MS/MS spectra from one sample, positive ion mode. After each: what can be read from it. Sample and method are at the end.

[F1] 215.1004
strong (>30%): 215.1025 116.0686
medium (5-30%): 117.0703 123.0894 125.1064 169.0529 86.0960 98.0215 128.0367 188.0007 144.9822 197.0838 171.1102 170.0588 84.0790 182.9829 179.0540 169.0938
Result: Mass differences fit CO2 to 171.1102. By mass alone: 125.1064 C7H13N2+, 86.0960 C5H12N+. Formula: undetermined. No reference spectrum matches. Elutes at 0.6 min.

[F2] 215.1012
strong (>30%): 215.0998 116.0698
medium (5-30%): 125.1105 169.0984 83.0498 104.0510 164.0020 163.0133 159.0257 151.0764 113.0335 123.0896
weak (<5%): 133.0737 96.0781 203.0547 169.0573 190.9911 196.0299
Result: Tentative composition C9H15N2O4+. Elutes at 0.6 min.
Peak assignments: 113.0335 C4H5N2O2+ | 116.0698 C5H10NO2+ loss of C4H5NO2 | 215.0998 C9H15N2O4+ precursor

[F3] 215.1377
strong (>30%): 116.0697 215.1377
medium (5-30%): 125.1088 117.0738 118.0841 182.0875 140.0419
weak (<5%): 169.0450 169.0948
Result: Ion C10H19N2O3+, likely [M+H]+ of C10H18N2O3; structure open. A better scan would help confirm this. Elutes at 0.6 min.
Peak assignments: 116.0697 C5H10NO2+ loss of C5H9NO | 215.1377 C10H19N2O3+ precursor
Candidates for C10H18N2O3 [M+H]+, with the chance of each: Valylproline, CC(C)C(N)C(=O)N1CCCC1C(=O)O 14% | other 86%

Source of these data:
Organism or sample type: Homo sapiens
Acquired on: maXis
Study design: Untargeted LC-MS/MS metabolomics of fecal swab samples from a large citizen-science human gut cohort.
Material: feces
Extract: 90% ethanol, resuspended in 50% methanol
Clinical group: healthy
Data set: AmericanGut3K dataset
Accession: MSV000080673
